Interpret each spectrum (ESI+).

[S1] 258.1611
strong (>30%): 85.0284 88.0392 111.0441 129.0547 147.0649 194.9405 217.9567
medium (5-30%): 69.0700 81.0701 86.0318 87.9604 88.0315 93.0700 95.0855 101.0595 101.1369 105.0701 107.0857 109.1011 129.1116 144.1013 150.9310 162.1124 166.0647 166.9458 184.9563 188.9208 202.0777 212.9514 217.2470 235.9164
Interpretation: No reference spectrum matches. Formula: undetermined. Fragments with one fitting formula: 109.1011 C8H13+, 107.0857 C8H11+, 105.0701 C8H9+, 95.0855 C7H11+, 81.0701 C6H9+. The spectrum may be mixed. tR 13.8 min. Energy setting: 25.

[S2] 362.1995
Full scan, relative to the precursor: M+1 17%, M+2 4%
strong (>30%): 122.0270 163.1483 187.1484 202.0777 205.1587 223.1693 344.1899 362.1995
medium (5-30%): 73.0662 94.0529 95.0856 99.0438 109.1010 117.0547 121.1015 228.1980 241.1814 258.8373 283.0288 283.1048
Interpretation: Tentative composition C17H32NO5S+. Confidence 0.70. tR 14.0 min. Energy setting: 25.

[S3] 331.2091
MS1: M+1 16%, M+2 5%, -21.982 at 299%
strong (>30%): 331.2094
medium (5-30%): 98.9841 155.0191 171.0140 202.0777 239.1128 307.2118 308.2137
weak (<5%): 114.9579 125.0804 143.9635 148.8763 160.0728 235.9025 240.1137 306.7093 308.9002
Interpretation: The ion is C15H32NaO6+. This ion alone may not settle the call. tR 14.3 min. Energy setting: 25.

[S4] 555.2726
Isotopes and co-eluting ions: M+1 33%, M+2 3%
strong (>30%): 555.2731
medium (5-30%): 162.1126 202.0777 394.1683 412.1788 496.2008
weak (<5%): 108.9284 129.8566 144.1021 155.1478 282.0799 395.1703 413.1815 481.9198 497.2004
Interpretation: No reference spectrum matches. Candidate ion formulas, none certain: C27H43N2O8S+ (score 0.22, explains 70%). Neutral losses: C3H9N to 496.2008. Fragments with one fitting formula: 162.1126 C7H16NO3+, 144.1021 C7H14NO2+. tR 14.3 min. Energy setting: 25.

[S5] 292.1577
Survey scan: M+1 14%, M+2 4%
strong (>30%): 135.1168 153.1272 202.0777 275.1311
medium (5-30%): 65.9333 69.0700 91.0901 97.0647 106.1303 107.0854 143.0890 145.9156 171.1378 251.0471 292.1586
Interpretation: Fragments: 275.1311 C13H23O4S+, 153.1272 C10H17O+, 135.1168 C10H15+, 69.0700 C5H9+. Tentative composition C13H26NO4S+. Confidence 0.74. tR 14.5 min. Energy setting: 25.

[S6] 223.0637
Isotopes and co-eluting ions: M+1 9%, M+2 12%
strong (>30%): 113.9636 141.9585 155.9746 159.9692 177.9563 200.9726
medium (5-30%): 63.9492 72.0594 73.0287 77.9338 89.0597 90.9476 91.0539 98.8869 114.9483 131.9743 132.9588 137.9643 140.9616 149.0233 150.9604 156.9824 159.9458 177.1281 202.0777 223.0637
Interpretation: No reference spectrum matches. Formula: undetermined. Fragments with one fitting formula: 91.0539 C7H7+, 89.0597 C4H9O2+, 73.0287 C3H5O2+. tR 14.9 min. Energy setting: 25.

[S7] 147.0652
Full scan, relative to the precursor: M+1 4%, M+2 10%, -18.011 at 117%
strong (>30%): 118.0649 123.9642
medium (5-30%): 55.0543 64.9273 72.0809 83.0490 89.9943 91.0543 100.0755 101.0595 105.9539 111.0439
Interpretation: The ion is C6H11O4+. Some main peaks are unassigned, so the spectrum may be mixed. tR 15.2 min. Energy setting: 25.

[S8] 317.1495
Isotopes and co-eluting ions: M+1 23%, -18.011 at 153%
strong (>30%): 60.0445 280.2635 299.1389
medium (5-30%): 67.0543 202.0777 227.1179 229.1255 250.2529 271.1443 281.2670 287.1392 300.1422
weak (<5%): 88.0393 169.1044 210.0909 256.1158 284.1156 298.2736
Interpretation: Fragment formulas: 299.1389 C17H19N2O3+, 60.0445 C2H6NO+. Tentative composition C17H21N2O4+. Confidence 0.79. tR 15.3 min. Energy setting: 25.

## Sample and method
Source: Homo sapiens
Instrument: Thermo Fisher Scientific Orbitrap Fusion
Run details: material: infant stool; clinical group: maternal vitamin D deficient (25-D <20 ng/mL); extract: methanol; sample source: Infant Stool MS Ionization; vitamin d status: Low; chromatography: Reversed phase; Phenomenex Luna C18 (100 mm x 1 mm, 3-micron, 100 angstrom Pore)
Dataset: Maternal Vitamin D Status Influences Neuroactive Metabolites in Breast Milk and Shapes the Infant Gut Metabolome
Repository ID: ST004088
